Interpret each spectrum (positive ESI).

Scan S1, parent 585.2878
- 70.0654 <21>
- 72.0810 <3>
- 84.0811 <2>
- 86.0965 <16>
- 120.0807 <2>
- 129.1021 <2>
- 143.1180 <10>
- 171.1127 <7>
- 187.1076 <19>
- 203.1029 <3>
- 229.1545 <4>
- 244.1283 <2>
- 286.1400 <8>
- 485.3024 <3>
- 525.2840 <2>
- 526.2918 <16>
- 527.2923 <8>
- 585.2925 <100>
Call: Fragments with one fitting formula: 171.1127 C8H15N2O2+, 143.1180 C7H15N2O+, 86.0965 C5H12N+, 72.0810 C4H10N+, 70.0654 C4H8N+. Possible markers: 86.0965 (leucine or isoleucine immonium), 70.0654 (proline immonium). Elutes at 3.0 min.

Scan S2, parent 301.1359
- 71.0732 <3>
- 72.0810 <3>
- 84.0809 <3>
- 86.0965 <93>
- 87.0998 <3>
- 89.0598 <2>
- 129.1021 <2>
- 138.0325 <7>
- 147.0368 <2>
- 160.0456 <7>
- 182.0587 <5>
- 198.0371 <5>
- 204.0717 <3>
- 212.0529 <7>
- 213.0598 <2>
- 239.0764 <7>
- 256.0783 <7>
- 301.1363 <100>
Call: [M+H]+ of C17H20N2OS; a weak lead is Promethazine sulfoxide, CC(CN1c2ccccc2S(=O)c2ccccc21)N(C)C or something close to it. Class: Benzothiazines. Elutes at 2.9 min.
Possible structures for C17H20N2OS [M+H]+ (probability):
  0.41 Promethazine sulfoxide, CC(CN1c2ccccc2S(=O)c2ccccc21)N(C)C
  0.10 promazine sulfoxide, CN(C)CCCN1c2ccccc2S(=O)c2ccccc21
  0.06 CN(C)CCC[N+]1([O-])c2ccccc2Sc2ccccc21
  0.43 not listed

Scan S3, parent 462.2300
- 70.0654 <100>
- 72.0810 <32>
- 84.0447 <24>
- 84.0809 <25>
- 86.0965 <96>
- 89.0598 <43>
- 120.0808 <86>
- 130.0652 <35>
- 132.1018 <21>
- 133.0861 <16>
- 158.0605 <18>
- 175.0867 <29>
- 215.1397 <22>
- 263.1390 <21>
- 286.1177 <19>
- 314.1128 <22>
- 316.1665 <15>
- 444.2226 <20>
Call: Fragments with one fitting formula: 130.0652 C9H8N+, 120.0808 C8H10N+, 89.0598 C4H9O2+, 86.0965 C5H12N+, 70.0654 C4H8N+. Possible markers: 130.0652 (indole methylene), 120.0808 (phenylalanine immonium), 89.0598 (polyethylene glycol unit). Elutes at 3.0 min.

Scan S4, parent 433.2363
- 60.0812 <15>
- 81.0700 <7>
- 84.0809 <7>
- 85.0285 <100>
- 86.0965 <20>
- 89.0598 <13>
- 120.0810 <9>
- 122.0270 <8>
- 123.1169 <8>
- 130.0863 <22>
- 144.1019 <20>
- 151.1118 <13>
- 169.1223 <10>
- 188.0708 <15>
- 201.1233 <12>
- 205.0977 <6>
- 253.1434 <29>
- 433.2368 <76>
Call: Ion C20H37N2O6S+, likely [M+H]+ of C20H36N2O6S; structure open. Elutes at 3.0 min.
Possible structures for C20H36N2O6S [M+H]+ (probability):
  0.14 CCCCCC=CC(CC(=O)OC(CC(=O)[O-])C[N+](C)(C)C)SCC(N)C(=O)O (in silico)
  0.03 CCCCCC=CC(CC(=O)OC(CCC(=O)[O-])[N+](C)(C)C)SCC(N)C(=O)O (in silico)
  0.83 not listed

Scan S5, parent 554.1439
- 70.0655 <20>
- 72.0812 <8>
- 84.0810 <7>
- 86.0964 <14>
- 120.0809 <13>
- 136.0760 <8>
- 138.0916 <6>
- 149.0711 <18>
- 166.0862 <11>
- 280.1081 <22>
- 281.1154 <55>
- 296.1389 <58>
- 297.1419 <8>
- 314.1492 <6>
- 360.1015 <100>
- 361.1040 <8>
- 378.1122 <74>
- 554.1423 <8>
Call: Neutral losses: C6H8O6 to 378.1122. Ion C23H28N3O11S+, likely [M+H]+ of C23H27N3O11S; structure open. Elutes at 3.0 min.

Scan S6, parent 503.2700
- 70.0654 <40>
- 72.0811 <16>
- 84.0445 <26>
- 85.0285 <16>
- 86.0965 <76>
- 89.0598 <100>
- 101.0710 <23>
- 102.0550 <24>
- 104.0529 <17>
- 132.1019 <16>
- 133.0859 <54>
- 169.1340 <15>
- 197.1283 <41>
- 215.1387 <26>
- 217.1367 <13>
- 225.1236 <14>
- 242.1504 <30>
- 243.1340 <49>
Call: Ion formula probably C22H39N4O9+. A better scan would help confirm this. Elutes at 3.0 min.
Possible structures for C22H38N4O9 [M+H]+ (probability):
  0.13 CC(C)CC(N)C(=O)NC(CCC(=O)O)C(=O)NC(CCC(=O)O)C(=O)NC(CC(C)C)C(=O)O
  0.87 not listed

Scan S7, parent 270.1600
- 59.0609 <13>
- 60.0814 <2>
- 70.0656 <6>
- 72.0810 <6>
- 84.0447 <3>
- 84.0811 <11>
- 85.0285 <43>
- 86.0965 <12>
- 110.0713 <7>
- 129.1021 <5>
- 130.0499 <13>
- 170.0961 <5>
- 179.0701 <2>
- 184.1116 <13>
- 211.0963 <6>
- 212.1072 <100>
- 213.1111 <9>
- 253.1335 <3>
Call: Ion C16H20N3O+, likely [M+H]+ of C16H19N3O; structure open. A better scan would help confirm this. Elutes at 3.0 min.

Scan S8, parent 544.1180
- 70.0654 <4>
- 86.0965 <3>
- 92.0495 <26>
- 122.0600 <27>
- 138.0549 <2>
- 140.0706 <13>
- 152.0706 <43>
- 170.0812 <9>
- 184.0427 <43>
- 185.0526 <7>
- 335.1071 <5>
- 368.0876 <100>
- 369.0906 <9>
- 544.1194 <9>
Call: Neutral losses: C6H8O6 to 368.0876. Fragments with one fitting formula: 170.0812 C8H12NO3+, 152.0706 C8H10NO2+, 140.0706 C7H10NO2+, 122.0600 C7H8NO+, 92.0495 C6H6N+. Elutes at 2.9 min.

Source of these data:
Organism: Homo sapiens
Acquired on: Q Exactive
Preparation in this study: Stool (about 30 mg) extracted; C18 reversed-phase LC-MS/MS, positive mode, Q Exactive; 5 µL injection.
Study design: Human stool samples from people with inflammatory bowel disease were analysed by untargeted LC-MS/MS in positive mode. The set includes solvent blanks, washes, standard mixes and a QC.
Material: feces
Clinical group: inflammatory bowel disease
Method: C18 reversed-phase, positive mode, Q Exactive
Study: SEED - Hyperbaric
Accession: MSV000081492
